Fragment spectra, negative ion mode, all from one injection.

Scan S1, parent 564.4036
196.0373  7 = C5H11NO5P- / 367.3581  76 = C24H47O2- (loss of C5H12NO5P) / 564.4034  100 = precursor
Call: Tentatively the lipid LPE 24:0 (C29H60NO7P, [M-H]-). (p = 0.60). Retention time: 11.6 min. Collision energy 21.5.

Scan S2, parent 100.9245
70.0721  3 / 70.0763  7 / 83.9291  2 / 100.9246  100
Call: Reads as inorganic or metal-containing ion. A better scan would help confirm this. (p = 0.77) The spectrum may be mixed. Retention time: 11.6 min. Collision energy 21.5.

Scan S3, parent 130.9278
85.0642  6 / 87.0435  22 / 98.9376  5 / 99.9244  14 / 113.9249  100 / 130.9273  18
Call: Reads as inorganic or metal-containing ion. (p = 0.80). Retention time: 11.6 min. Collision energy 21.5.

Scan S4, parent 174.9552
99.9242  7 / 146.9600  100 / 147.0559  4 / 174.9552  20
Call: Reads as inorganic or metal-containing ion. (p = 0.80). Retention time: 11.6 min. Collision energy 21.5.

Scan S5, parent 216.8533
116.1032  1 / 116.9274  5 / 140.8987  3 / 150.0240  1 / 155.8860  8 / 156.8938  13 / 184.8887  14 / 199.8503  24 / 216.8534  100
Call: Reads as inorganic or metal-containing ion. (p = 0.80). Retention time: 11.6 min. Collision energy 21.5.

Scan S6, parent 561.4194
71.0212  10 / 88.9007  2 / 98.0522  2 / 100.0214  2 / 214.8102  2 / 225.8868  2 / 227.2012  50 = C14H27O2- / 333.2102  9 = C17H33O4S- / 351.2390  3 / 561.4190  100 = precursor
Call: Tentative composition C31H61O6S-. A better scan would help confirm this. (p = 0.70). Retention time: 11.6 min. Collision energy 21.5.

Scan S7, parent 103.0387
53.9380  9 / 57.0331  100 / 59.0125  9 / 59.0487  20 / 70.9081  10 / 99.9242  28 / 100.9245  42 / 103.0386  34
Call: Precursor loses CH2O2 to 57.0331. No confident formula. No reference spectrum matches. The spectrum may be mixed. Retention time: 11.6 min. Collision energy 21.5.

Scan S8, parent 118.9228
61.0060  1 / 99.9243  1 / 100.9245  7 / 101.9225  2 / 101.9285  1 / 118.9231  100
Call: Reads as inorganic or metal-containing ion. (p = 0.80). Retention time: 11.6 min. Collision energy 21.5.

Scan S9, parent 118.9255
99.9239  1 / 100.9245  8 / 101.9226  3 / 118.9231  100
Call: Reads as inorganic or metal-containing ion. (p = 0.80). Retention time: 11.6 min. Collision energy 21.5.

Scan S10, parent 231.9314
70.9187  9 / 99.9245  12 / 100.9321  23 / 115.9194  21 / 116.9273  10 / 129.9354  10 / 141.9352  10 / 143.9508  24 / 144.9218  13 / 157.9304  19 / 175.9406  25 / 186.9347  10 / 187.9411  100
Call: Reads as inorganic or metal-containing ion. (p = 0.80). Retention time: 11.6 min. Collision energy 21.5.

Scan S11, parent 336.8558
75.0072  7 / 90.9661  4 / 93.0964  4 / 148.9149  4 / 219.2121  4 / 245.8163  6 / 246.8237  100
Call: Reads as inorganic or metal-containing ion. (p = 0.80). Retention time: 11.6 min. Collision energy 21.5.

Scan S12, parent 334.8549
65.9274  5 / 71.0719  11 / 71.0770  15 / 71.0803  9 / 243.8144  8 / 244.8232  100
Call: Reads as inorganic or metal-containing ion. (p = 0.80). Retention time: 11.6 min. Collision energy 21.5.

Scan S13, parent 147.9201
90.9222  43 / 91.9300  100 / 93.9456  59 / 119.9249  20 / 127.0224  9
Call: Reads as inorganic or metal-containing ion. (p = 0.80). Retention time: 11.6 min. Collision energy 21.5.

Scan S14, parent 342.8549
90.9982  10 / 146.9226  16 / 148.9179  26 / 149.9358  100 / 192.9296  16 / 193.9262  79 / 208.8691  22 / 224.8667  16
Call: Reads as inorganic or metal-containing ion. (p = 0.80). Retention time: 11.6 min. Collision energy 21.5.

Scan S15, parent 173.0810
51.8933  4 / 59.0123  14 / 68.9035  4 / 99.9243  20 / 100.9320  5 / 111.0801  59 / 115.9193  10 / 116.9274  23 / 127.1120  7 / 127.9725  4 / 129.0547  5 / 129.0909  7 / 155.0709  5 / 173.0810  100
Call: Reads as inorganic or metal-containing ion. A better scan would help confirm this. (p = 0.78). Retention time: 11.6 min. Collision energy 21.5.

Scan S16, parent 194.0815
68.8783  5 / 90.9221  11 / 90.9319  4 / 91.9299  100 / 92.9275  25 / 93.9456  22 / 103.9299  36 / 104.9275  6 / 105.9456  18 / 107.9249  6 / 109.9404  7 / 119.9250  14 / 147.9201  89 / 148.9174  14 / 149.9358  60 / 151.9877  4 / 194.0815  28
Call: Reads as inorganic or metal-containing ion. (p = 0.80) The spectrum may be mixed. Retention time: 11.6 min. Collision energy 21.5.

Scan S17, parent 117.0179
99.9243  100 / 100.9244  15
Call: Reads as inorganic or metal-containing ion. A better scan would help confirm this. (p = 0.78) The spectrum may be mixed. Retention time: 11.6 min. Collision energy 21.5.

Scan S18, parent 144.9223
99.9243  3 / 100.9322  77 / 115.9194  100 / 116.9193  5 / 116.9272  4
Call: Reads as inorganic or metal-containing ion. (p = 0.80). Retention time: 11.6 min. Collision energy 21.5.

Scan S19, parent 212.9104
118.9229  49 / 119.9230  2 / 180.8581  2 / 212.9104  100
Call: Reads as inorganic or metal-containing ion. (p = 0.80). Retention time: 11.6 min. Collision energy 21.5.

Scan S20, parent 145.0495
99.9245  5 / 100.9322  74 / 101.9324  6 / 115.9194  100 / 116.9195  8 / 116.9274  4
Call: Reads as inorganic or metal-containing ion. (p = 0.80) The spectrum may be mixed. Retention time: 11.6 min. Collision energy 21.5.

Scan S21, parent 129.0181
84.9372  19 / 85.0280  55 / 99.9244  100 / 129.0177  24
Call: Reads as inorganic or metal-containing ion. A better scan would help confirm this. (p = 0.78) The spectrum may be mixed. Retention time: 11.7 min. Collision energy 21.5.

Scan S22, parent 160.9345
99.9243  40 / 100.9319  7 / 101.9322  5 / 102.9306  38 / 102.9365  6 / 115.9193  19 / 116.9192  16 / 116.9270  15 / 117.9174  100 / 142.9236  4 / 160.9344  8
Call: Reads as inorganic or metal-containing ion. (p = 0.80) The spectrum may be mixed. Retention time: 11.7 min. Collision energy 21.5.

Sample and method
Organism or sample type: Solanum lycopersicum
Instrument: Thermo Q Exactive Plus Orbitrap
Sample metadata: method: C30 reversed phase, negative mode; extract: isopropanol/chloroform/methanol lipid extraction; treatment: hypoxia (48 h waterlogging); material: roots; strain: Moneymaker; chromatography: Reversed phase; Thermo Accucore C30 (150 x 2.1mm,2.6um)
Title: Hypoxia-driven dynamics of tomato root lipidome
